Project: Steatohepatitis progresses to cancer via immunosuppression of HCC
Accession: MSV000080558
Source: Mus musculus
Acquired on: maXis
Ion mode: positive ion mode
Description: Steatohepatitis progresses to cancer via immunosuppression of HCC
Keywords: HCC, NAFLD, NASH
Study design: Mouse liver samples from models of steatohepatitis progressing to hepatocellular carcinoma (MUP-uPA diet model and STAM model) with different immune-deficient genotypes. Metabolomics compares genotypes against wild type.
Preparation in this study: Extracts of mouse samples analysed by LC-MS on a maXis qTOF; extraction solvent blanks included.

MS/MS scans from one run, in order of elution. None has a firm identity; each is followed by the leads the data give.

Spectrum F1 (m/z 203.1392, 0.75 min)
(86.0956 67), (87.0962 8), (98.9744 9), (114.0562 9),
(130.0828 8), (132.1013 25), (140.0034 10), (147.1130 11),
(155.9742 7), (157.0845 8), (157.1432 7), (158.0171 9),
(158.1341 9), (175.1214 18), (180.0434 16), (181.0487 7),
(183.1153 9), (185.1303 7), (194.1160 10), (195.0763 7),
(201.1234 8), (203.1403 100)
Neutral losses: H2O to 185.1303. Ion C9H19N2O3+, likely [M+H]+ of C9H18N2O3; structure open.
Candidates for C9H18N2O3 [M+H]+, with the chance of each: H-Beta-Ala-Leu-OH, CC(C)CC(NC(=O)CCN)C(=O)O: 0.20; Ala-Ile, CCC(C)C(NC(=O)C(C)N)C(=O)O: 0.05; 2-(ethylcarbamoylamino)-4-methylpentanoic acid, CCNC(=O)NC(CC(C)C)C(=O)O: 0.05; not listed: 0.70

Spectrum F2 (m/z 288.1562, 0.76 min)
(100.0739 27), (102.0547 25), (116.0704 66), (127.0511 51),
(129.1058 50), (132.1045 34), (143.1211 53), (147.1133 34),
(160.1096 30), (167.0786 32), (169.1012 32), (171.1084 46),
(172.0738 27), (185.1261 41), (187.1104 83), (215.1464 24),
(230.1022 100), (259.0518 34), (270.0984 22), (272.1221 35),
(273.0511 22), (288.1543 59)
Small ions: 116.0704 C5H10NO2+, 102.0547 C4H8NO2+.

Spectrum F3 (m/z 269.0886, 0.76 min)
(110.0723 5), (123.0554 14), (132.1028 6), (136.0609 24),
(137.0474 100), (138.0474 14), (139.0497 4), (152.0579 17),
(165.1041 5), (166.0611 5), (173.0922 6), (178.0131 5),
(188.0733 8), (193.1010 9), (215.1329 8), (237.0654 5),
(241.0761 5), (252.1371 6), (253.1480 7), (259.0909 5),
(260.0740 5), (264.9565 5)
Neutral losses: C5H8O4 to 137.0474. Ion C10H13N4O5+, likely [M+H]+ of C10H12N4O5; structure open.
Candidates for C10H12N4O5 [M+H]+, with the chance of each: Allopurinol riboside, OCC1OC(n2ncc3c(O)ncnc32)C(O)C1O: 0.10; Inosine, O=c1nc[nH]c2c1ncn2C1OC(CO)C(O)C1O: 0.05; not listed: 0.85

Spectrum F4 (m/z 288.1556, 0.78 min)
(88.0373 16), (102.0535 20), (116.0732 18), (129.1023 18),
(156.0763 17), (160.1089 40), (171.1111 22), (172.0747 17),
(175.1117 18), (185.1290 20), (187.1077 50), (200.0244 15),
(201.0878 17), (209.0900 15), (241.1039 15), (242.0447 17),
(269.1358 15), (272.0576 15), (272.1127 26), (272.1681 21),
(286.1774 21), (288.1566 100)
Small ions: 102.0535 C4H8NO2+.

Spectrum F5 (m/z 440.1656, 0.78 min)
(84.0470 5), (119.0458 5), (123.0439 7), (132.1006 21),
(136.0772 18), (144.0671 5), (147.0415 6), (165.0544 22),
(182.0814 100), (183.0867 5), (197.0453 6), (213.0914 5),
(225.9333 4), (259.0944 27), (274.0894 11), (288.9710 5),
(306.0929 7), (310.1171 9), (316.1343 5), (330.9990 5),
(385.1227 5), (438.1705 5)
Tentatively Glu-Glu-Tyr, NC(CCC(=O)O)C(=O)NC(CCC(=O)O)C(=O)NC(Cc1ccc(O)cc1)C(=O)O or a related isomer (C19H25N3O9, [M+H]+). This scan alone may not settle the call.
Candidates for C19H25N3O9 [M+H]+, with the chance of each: Glu-Glu-Tyr, NC(CCC(=O)O)C(=O)NC(CCC(=O)O)C(=O)NC(Cc1ccc(O)cc1)C(=O)O: 0.34; Glu-Tyr-Glu, NC(CCC(=O)O)C(=O)NC(Cc1ccc(O)cc1)C(=O)NC(CCC(=O)O)C(=O)O: 0.03; not listed: 0.63

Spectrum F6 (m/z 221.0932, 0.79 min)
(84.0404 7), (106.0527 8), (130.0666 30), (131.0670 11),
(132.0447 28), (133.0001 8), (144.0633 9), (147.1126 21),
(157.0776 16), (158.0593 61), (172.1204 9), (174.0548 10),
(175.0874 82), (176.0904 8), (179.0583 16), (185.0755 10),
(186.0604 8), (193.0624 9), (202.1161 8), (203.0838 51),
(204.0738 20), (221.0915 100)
Neutral losses: H2O to 203.0838, C2H4 to 193.0624, CH2O2 to 175.0874, CH2O2 + H2O to 157.0776. Ion formula probably C11H13N2O3+.

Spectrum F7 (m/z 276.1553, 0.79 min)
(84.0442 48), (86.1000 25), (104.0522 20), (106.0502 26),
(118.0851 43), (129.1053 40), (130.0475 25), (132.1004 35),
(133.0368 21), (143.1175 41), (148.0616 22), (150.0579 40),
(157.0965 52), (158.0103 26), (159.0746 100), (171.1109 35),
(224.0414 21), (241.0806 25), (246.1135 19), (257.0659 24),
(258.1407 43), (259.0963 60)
Small ions: 118.0851 C5H12NO2+.

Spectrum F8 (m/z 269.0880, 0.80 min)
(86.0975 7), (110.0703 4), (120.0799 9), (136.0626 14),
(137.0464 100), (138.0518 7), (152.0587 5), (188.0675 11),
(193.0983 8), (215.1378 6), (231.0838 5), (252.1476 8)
Neutral losses: C5H8O4 to 137.0464. Ion formula probably C10H13N4O5+.
Candidates for C10H12N4O5 [M+H]+, with the chance of each: Allopurinol riboside, OCC1OC(n2ncc3c(O)ncnc32)C(O)C1O: 0.20; Inosine, O=c1nc[nH]c2c1ncn2C1OC(CO)C(O)C1O: 0.05; not listed: 0.75

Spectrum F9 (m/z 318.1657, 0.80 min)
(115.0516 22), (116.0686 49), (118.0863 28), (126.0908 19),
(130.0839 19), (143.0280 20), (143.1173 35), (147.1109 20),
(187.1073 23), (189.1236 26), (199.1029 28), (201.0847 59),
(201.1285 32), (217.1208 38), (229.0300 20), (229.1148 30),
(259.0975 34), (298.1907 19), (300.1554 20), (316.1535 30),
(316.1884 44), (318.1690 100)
Neutral losses: H2O to 300.1554, C5H7NO3 to 189.1236. Ion formula probably C13H24N3O6+. This scan alone may not settle the call.

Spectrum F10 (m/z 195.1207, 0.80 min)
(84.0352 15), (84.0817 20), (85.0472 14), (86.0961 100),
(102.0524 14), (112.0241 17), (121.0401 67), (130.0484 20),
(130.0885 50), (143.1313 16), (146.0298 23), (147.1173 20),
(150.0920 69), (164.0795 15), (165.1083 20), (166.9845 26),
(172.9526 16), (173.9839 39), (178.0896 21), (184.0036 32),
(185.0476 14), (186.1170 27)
Neutral losses: CH5N to 164.0795, CH4S to 147.1173. Small ions: 147.1173 C11H15+, 86.0961 C5H12N+, 84.0817 C5H10N+. Often a marker: 86.0961 (leucine or isoleucine immonium), 84.0817 (lysine or pipecolate immonium); isomers are possible.

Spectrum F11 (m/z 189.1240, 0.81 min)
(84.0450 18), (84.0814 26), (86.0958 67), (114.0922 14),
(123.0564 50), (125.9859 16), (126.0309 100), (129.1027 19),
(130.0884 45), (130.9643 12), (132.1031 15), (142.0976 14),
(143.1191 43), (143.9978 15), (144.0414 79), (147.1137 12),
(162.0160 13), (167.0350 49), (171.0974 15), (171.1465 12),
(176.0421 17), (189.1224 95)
Neutral losses: C2H2O to 147.1137, CH2O2 to 143.1191, C2H4O2 to 129.1027, C2H5NO2 to 114.0922. Ion C8H17N2O3+, likely [M+H]+ of C8H16N2O3; structure open.

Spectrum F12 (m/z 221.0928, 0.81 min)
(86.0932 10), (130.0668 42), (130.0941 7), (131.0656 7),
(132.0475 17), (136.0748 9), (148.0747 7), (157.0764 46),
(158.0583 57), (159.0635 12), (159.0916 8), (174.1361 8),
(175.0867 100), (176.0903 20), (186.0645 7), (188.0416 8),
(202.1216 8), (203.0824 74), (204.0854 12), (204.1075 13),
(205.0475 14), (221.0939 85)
Neutral losses: H2O to 203.0824, CH2O2 to 175.0867, CH2O2 + H2O to 157.0764. Ion C11H13N2O3+, likely [M+H]+ of C11H12N2O3; structure open. This scan alone may not settle the call.
Candidates for C11H12N2O3 [M+H]+, with the chance of each: Oxindolylalanine, NC(CC1C(=O)Nc2ccccc21)C(=O)O: 0.32; 2-amino-3-(3-hydroxyindol-3-yl)propanoic acid, NC(CC1(O)C=Nc2ccccc21)C(=O)O: 0.05; O=CC1CC2(O)c3ccccc3NC2(O)N1: 0.05; O=C(O)C1CC2c3ccccc3NOC2N1: 0.03; not listed: 0.55

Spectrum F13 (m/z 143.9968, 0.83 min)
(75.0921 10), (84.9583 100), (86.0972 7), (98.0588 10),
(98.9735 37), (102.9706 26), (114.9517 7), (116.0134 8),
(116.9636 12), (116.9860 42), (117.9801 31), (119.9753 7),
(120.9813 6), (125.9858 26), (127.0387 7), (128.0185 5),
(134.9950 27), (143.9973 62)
Reads as inorganic or metal-containing ion. This scan alone may not settle the call.

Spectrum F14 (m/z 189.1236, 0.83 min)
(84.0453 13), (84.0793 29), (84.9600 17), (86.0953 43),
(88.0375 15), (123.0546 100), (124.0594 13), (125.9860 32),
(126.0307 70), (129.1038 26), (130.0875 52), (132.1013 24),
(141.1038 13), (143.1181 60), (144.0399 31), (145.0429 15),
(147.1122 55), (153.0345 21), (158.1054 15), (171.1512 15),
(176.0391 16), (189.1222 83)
Neutral losses: C2H2O to 147.1122, CH2O2 to 143.1181, C2H4O2 to 129.1038. Ion C8H17N2O3+, likely [M+H]+ of C8H16N2O3; structure open.

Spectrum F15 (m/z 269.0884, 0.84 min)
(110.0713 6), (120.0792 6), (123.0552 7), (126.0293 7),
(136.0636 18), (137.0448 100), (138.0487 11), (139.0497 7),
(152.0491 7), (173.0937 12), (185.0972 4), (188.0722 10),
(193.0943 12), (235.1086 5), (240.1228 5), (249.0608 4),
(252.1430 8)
Neutral losses: C5H8O4 to 137.0448. Ion C10H13N4O5+, likely [M+H]+ of C10H12N4O5; structure open.
Candidates for C10H12N4O5 [M+H]+, with the chance of each: Allopurinol riboside, OCC1OC(n2ncc3c(O)ncnc32)C(O)C1O: 0.18; Inosine, O=c1nc[nH]c2c1ncn2C1OC(CO)C(O)C1O: 0.08; not listed: 0.74

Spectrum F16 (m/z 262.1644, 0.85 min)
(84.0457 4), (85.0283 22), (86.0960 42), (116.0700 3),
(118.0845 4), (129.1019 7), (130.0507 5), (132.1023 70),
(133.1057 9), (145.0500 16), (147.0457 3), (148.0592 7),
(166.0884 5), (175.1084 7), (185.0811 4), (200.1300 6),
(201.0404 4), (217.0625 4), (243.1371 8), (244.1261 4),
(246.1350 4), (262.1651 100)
Ion C12H24NO5+, likely [M+H]+ of C12H23NO5; structure open. This scan alone may not settle the call.

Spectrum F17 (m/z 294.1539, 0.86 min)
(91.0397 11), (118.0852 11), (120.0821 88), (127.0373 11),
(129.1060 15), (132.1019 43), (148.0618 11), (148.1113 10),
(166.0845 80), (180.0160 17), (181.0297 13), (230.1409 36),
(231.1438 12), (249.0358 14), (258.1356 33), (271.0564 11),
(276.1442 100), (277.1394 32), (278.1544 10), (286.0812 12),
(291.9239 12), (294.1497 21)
Neutral losses: H2O to 276.1442, C6H10O5 to 132.1019. Ion C12H24NO7+, likely [M+H]+ of C12H23NO7; structure open. This scan alone may not settle the call.

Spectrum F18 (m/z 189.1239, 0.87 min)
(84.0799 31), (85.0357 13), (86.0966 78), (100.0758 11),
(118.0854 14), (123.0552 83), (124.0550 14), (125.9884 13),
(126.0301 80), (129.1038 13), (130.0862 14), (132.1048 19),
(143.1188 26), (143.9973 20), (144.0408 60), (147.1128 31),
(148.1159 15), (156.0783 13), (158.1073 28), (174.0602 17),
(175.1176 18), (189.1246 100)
Neutral losses: C2H2O to 147.1128, CH2O2 to 143.1188, C2H4O2 to 129.1038. Ion C8H17N2O3+, likely [M+H]+ of C8H16N2O3; structure open. Class: Carboxylic acids and derivatives.

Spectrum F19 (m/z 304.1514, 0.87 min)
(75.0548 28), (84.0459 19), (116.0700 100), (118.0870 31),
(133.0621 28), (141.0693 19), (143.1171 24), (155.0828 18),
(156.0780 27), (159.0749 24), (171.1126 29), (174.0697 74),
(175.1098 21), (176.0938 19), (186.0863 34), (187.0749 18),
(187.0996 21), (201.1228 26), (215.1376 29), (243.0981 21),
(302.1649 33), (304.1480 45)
Neutral losses: C5H7NO3 to 175.1098. Ion C12H22N3O6+, likely [M+H]+ of C12H21N3O6; structure open. This scan alone may not settle the call.

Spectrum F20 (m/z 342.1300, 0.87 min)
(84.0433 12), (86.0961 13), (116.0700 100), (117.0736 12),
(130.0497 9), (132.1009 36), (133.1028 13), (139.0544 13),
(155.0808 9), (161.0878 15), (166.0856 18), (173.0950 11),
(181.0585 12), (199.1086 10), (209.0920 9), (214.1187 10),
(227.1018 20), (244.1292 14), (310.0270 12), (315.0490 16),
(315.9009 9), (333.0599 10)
Ion C14H20N3O7+, likely [M+H]+ of C14H19N3O7; structure open. This scan alone may not settle the call.

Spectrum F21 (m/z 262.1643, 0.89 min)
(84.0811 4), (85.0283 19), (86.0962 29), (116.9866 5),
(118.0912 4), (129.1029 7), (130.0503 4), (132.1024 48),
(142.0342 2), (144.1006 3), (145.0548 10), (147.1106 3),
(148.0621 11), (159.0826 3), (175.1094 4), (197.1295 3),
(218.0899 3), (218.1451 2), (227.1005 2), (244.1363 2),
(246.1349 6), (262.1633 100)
Ion C12H24NO5+, likely [M+H]+ of C12H23NO5; structure open. This scan alone may not settle the call.

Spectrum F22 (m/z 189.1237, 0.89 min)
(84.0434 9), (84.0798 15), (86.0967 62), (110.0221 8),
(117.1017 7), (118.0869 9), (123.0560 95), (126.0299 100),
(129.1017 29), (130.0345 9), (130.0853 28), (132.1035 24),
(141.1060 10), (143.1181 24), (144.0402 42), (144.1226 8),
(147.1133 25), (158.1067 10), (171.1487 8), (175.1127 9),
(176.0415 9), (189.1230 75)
Neutral losses: C2H2O to 147.1133, CH2O2 to 143.1181, C2H4O2 to 129.1017. Ion C8H17N2O3+, likely [M+H]+ of C8H16N2O3; structure open.
